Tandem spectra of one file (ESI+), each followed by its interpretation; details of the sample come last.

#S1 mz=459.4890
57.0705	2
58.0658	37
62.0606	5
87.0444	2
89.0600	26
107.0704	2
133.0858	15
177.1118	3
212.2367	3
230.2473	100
The ion at 230.2473 would be the monomer if this is a proton-bound dimer. Small ions: 89.0600 C4H9O2+, 58.0658 C3H8N+. Commonly read as 89.0600 (polyethylene glycol unit), though other structures fit. No confident formula. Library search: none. Elutes at 3.7 min.

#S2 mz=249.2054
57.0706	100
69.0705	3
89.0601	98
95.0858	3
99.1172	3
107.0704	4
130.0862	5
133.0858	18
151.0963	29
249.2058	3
[M+H]+ of C13H28O4, probably 2-[2-(2-heptoxyethoxy)ethoxy]ethanol, CCCCCCCOCCOCCOCCO. Class: Organooxygen compounds. (p = 0.75). Elutes at 3.8 min.
Chance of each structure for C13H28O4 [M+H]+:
- 2-[2-(2-heptoxyethoxy)ethoxy]ethanol, CCCCCCCOCCOCCOCCO: 0.75
- not listed: 0.25
Peak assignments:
- 249.2058: C13H29O4+ precursor
- 151.0963: C6H15O4+ (piece *OCCOCCOCCO)
- 107.0704: C4H11O3+ (piece *OCCOCCO)
- 89.0601: C4H9O2+ (piece *CCOCCO)
- 57.0706: C4H9+ (piece *CCCC)

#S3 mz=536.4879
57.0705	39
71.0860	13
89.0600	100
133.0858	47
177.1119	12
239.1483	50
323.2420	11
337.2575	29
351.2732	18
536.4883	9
Likely formula C30H62O6 ([M+NH4]+, ion C30H66NO6+). (p = 0.76). Elutes at 3.8 min.
Chance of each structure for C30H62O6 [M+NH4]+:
- CCCCCCCCCCOCCOCCOCCOCCOCCOCCCCCCCCCC: 0.25
- CCCCCCCCCCCCCCCCCCCCOCCOCCOCCOCCOCCO (in silico): 0.10
- not listed: 0.65
Peak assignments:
- 536.4883: C30H66NO6+ precursor
- 351.2732: C18H39O6+
- 337.2575: C17H37O6+
- 323.2420: C16H35O6+
- 239.1483: C10H23O6+
- 71.0860: C5H11+
- 57.0705: C4H9+

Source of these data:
Instrument: q-exactive plus
Run type: pooled QC
Project: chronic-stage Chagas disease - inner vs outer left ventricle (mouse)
